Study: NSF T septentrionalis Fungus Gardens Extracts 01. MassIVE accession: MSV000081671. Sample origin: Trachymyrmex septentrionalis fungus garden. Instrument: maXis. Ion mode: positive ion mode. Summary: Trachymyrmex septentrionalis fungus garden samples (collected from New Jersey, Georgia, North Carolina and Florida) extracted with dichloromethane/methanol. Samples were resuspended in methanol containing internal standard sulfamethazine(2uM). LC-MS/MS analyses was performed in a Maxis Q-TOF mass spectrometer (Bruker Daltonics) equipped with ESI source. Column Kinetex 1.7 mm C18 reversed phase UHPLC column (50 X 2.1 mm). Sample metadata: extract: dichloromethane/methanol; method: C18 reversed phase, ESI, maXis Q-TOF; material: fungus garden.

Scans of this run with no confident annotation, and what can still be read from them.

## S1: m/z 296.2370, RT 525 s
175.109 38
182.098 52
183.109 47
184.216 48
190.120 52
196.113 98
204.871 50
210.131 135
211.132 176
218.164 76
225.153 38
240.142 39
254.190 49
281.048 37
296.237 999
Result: Likely formula C21H29N ([M+H]+, ion C21H30N+).

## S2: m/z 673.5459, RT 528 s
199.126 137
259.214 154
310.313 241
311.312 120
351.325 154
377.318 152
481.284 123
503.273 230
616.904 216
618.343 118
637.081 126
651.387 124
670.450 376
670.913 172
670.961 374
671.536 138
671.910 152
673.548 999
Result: Tentative composition C39H74N2NaO5+. This ion alone may not settle the call. Some main peaks are unassigned, so the spectrum may be mixed.

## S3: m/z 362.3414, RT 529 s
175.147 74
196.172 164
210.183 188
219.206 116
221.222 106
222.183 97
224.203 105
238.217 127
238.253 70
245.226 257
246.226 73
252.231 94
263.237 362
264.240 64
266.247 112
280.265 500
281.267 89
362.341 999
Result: Tentative composition C24H44NO+. This scan alone may not settle the call.
